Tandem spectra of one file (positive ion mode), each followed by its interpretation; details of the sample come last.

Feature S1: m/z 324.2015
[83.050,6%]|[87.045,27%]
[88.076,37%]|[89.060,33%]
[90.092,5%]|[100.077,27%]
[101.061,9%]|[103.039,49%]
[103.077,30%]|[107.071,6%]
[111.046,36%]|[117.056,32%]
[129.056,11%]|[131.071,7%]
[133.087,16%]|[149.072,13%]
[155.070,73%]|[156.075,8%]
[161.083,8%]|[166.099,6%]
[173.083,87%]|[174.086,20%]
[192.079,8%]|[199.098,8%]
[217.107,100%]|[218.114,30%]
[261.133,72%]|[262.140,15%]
Composition C14H30NO7+; not identified further. (p = 0.95). Observed at 2.1 min.
Peak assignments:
- m/z 83.050 C5H7O+
- m/z 87.045 C4H7O2+
- m/z 89.060 C4H9O2+
- m/z 101.061 C5H9O2+
- m/z 103.039 C4H7O3+
- m/z 107.071 C4H11O3+
- m/z 131.071 C6H11O3+
- m/z 173.083 C11H11NO+•
- m/z 261.133 C12H21O6+

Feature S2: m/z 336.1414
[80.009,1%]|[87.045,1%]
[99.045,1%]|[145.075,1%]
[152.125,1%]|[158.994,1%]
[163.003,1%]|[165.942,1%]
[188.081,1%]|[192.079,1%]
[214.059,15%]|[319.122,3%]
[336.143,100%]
C16H19N5NaO2+; most likely C16H19N5O2 as [M+Na]+. No structure assigned. (p = 0.80). Observed at 2.1 min.
Peak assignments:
- m/z 87.045 C4H7O2+
- m/z 99.045 C5H7O2+
- m/z 145.075 C7H10N2Na+
- m/z 192.079 C12H11NNa+
- m/z 214.059 C9H9N3NaO2+
- m/z 336.143 precursor

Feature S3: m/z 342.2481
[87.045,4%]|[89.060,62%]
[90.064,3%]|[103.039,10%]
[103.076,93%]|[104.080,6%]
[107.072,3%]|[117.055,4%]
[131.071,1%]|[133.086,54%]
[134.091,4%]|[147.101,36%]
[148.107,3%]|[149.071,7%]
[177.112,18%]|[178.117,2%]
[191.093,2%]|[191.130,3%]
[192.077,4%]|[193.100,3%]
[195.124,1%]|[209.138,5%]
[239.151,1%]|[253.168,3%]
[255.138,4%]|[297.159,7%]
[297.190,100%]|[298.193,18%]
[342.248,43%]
C15H36NO7+; most likely C15H32O7 as [M+NH4]+. No structure assigned. This scan alone may not settle the call. (p = 0.76). Observed at 2.1 min.
Peak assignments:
- m/z 89.060 C4H9O2+
- m/z 103.039 C4H7O3+
- m/z 103.076 C5H11O2+
- m/z 117.055 C5H9O3+
- m/z 147.101 C7H15O3+
- m/z 177.112 C8H17O4+
- m/z 209.138 C9H21O5+
- m/z 297.190 C13H29O7+
- m/z 342.248 precursor

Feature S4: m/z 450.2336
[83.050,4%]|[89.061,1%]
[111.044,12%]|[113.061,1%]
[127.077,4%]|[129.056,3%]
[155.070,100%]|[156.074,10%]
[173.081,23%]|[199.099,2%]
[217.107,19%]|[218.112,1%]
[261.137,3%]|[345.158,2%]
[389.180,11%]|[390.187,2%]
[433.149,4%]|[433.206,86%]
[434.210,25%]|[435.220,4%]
Likely 1,4,7,14,17,20-hexaoxacyclohexacosane-8,13,21,26-tetrone, O=C1CCCCC(=O)OCCOCCOC(=O)CCCCC(=O)OCCOCCO1 (C20H32O10, [M+NH4]+). (p = 0.74). Observed at 2.2 min.
Ranked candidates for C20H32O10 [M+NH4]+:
- 1,4,7,14,17,20-hexaoxacyclohexacosane-8,13,21,26-tetrone, O=C1CCCCC(=O)OCCOCCOC(=O)CCCCC(=O)OCCOCCO1, p=0.74
- not listed, p=0.26
Peak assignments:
- m/z 83.050 C5H7O+
- m/z 111.044 C6H7O2+
- m/z 173.081 C8H13O4+
- m/z 217.107 C10H17O5+
- m/z 389.180 C18H29O9+
- m/z 433.206 C20H33O10+

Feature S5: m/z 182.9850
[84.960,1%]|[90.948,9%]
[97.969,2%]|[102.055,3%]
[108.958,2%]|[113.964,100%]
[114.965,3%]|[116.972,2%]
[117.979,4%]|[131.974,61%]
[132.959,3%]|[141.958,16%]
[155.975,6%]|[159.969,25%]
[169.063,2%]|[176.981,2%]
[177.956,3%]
Likely inorganic or metal-containing ion. (p = 0.80). Observed at 2.1 min.

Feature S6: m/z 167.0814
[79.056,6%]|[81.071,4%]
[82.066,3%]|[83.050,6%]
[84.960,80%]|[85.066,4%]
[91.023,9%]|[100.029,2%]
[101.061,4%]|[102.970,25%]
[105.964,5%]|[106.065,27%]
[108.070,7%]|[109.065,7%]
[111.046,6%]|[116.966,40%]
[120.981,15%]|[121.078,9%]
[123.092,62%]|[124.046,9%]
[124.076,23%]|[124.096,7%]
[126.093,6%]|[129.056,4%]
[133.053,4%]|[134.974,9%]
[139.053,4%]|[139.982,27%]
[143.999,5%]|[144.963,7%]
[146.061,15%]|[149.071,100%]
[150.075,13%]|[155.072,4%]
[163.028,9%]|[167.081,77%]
Composition C8H11N2O2+; not identified further. This scan alone may not settle the call. Observed at 2.1 min.

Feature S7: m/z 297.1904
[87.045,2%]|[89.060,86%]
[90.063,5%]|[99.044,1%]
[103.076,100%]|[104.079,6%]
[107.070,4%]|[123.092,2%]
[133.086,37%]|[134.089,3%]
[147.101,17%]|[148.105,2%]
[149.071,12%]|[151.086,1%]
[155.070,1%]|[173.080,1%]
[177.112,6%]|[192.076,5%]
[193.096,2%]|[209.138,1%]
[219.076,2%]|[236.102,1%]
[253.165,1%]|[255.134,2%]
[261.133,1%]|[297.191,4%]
Tentatively hexaethylene glycol monomethyl ether, COCCOCCOCCOCCOCCOCCO or a related isomer (C13H28O7, [M+H]+). Likely class: Organooxygen compounds. (p = 0.52). Observed at 2.1 min.
Ranked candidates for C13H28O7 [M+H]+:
- hexaethylene glycol monomethyl ether, COCCOCCOCCOCCOCCOCCO, p=0.45
- not listed, p=0.55
Peak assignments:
- m/z 89.060 C4H9O2+
- m/z 103.076 C5H11O2+
- m/z 107.070 C4H11O3+
- m/z 147.101 C7H15O3+
- m/z 177.112 C8H17O4+
- m/z 297.191 precursor

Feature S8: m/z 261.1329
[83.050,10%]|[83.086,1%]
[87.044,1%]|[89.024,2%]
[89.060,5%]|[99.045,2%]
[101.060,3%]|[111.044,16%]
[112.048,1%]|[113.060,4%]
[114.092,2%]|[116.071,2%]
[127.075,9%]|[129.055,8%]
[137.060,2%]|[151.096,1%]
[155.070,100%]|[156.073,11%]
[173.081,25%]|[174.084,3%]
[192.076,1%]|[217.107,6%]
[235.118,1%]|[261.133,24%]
Reads as magnesium adduct ion (MgC12H19N3O2+). (p = 0.65). Observed at 2.1 min.

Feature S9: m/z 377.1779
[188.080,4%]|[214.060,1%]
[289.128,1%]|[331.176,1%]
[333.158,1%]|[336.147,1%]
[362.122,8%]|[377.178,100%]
Composition C15H30NaO9+; not identified further. Another ion of the same compound would help confirm this. Observed at 2.2 min.

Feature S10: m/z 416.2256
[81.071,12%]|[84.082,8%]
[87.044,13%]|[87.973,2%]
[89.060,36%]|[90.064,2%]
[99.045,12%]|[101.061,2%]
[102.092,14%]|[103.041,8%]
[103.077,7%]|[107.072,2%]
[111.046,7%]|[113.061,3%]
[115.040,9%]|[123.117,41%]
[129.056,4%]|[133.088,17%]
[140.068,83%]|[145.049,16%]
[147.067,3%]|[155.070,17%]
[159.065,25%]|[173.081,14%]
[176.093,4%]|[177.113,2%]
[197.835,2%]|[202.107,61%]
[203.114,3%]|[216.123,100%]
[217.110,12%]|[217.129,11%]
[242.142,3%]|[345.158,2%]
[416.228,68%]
Best ion formula, uncertain: C20H34NO8+. This scan alone may not settle the call. (p = 0.65). Observed at 2.2 min.
Peak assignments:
- m/z 84.082 C5H10N+
- m/z 87.044 C4H7O2+
- m/z 89.060 C4H9O2+
- m/z 102.092 C5H12NO+
- m/z 103.077 C5H11O2+
- m/z 123.117 C9H15+
- m/z 145.049 C6H9O4+
- m/z 159.065 C7H11O4+
- m/z 173.081 C8H13O4+
- m/z 202.107 C9H16NO4+
- m/z 216.123 C10H18NO4+
- m/z 217.110 C13H15NO2+•
- m/z 416.228 precursor

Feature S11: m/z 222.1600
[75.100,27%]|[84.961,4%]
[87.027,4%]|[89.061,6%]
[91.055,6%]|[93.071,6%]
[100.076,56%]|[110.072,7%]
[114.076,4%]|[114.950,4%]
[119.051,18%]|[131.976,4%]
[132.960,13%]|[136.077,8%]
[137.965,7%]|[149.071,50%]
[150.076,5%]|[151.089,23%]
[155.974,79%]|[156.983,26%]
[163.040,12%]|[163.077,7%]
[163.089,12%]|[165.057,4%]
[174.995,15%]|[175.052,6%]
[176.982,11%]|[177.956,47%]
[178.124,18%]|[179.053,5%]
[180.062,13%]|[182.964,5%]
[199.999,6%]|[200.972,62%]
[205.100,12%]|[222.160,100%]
C12H20N3O+; most likely C12H19N3O as [M+H]+. No structure assigned. Some main peaks are unassigned, so the spectrum may be mixed. Observed at 2.0 min.

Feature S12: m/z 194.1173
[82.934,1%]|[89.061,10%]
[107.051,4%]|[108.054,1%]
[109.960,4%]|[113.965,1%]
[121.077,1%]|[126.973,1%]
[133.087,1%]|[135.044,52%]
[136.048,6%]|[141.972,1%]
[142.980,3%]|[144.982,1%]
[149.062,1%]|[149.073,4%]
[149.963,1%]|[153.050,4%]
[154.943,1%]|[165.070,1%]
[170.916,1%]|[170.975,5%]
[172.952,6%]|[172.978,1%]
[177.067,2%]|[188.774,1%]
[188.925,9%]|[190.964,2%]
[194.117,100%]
Composition C11H16NO2+; not identified further. This scan alone may not settle the call. (p = 0.95). Observed at 2.1 min.
Peak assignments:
- m/z 135.044 C8H7O2+
- m/z 194.117 precursor

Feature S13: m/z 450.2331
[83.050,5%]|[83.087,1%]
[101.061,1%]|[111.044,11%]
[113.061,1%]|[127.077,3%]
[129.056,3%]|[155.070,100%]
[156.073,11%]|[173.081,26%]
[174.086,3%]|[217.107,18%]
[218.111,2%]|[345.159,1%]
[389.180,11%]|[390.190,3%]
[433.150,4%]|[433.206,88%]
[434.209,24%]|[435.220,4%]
Likely 1,4,7,14,17,20-hexaoxacyclohexacosane-8,13,21,26-tetrone, O=C1CCCCC(=O)OCCOCCOC(=O)CCCCC(=O)OCCOCCO1 (C20H32O10, [M+NH4]+). Likely class: Carboxylic acids and derivatives. (p = 0.74). Observed at 2.1 min.
Ranked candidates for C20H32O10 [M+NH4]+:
- 1,4,7,14,17,20-hexaoxacyclohexacosane-8,13,21,26-tetrone, O=C1CCCCC(=O)OCCOCCOC(=O)CCCCC(=O)OCCOCCO1, p=0.74
- not listed, p=0.26
Peak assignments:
- m/z 83.050 C5H7O+
- m/z 111.044 C6H7O2+
- m/z 173.081 C8H13O4+
- m/z 217.107 C10H17O5+
- m/z 389.180 C18H29O9+
- m/z 433.206 C20H33O10+

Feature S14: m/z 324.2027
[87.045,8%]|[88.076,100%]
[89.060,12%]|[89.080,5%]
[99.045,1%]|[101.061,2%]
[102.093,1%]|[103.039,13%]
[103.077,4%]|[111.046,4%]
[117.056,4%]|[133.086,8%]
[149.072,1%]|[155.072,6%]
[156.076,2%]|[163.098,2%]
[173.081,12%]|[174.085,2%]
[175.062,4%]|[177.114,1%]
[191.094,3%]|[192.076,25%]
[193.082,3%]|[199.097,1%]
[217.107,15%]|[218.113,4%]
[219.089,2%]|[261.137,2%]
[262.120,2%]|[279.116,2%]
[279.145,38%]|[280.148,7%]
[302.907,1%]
Best ion formula, uncertain: C14H30NO7+. This scan alone may not settle the call. (p = 0.87). Observed at 2.0 min.
Peak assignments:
- m/z 87.045 C4H7O2+
- m/z 89.060 C4H9O2+
- m/z 103.039 C4H7O3+
- m/z 173.081 C8H13O4+
- m/z 279.145 C12H23O7+

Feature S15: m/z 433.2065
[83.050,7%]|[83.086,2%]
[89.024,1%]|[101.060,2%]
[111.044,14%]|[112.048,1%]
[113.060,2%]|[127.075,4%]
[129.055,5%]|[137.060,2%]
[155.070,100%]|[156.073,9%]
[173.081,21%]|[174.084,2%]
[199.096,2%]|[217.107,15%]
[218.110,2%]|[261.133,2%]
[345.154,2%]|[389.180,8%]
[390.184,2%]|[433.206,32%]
Tentatively 1,4,7,14,17,20-hexaoxacyclohexacosane-8,13,21,26-tetrone, O=C1CCCCC(=O)OCCOCCOC(=O)CCCCC(=O)OCCOCCO1 (C20H32O10, [M+H]+). (p = 0.67). Observed at 2.1 min.
Ranked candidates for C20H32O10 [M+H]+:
- 1,4,7,14,17,20-hexaoxacyclohexacosane-8,13,21,26-tetrone, O=C1CCCCC(=O)OCCOCCOC(=O)CCCCC(=O)OCCOCCO1, p=0.67
- not listed, p=0.33
Peak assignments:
- m/z 83.050 C5H7O+
- m/z 111.044 C6H7O2+
- m/z 127.075 C7H11O2+
- m/z 129.055 C6H9O3+
- m/z 173.081 C8H13O4+
- m/z 217.107 C10H17O5+
- m/z 389.180 C18H29O9+
- m/z 433.206 precursor

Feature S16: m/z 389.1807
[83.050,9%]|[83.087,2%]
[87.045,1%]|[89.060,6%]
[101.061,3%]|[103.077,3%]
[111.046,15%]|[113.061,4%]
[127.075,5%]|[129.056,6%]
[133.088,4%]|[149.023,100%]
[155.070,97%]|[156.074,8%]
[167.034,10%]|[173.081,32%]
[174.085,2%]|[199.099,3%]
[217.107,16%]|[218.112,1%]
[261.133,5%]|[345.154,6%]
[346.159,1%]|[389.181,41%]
Tentatively 1,4,7,14,17-pentaoxacyclotricosane-8,13,18,23-tetrone, O=C1CCCCC(=O)OCCOC(=O)CCCCC(=O)OCCOCCO1 (C18H28O9, [M+H]+). (p = 0.65). Observed at 2.2 min.
Ranked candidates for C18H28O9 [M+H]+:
- 1,4,7,14,17-pentaoxacyclotricosane-8,13,18,23-tetrone, O=C1CCCCC(=O)OCCOC(=O)CCCCC(=O)OCCOCCO1, p=0.65
- not listed, p=0.35
Peak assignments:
- m/z 83.050 C5H7O+
- m/z 89.060 C4H9O2+
- m/z 127.075 C7H11O2+
- m/z 149.023 C8H5O3+
- m/z 167.034 C8H7O4+
- m/z 173.081 C8H13O4+
- m/z 217.107 C10H17O5+
- m/z 261.133 C12H21O6+
- m/z 345.154 C16H25O8+
- m/z 389.181 precursor

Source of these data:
Organism: Homo sapiens
Instrument: Q Exactive
Preparation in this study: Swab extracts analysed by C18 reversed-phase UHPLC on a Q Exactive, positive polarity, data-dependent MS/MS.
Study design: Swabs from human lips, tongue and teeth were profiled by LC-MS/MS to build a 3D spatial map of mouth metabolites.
Method: C18 RP-UHPLC, Q Exactive, positive mode
Material: mouth swab
Dataset: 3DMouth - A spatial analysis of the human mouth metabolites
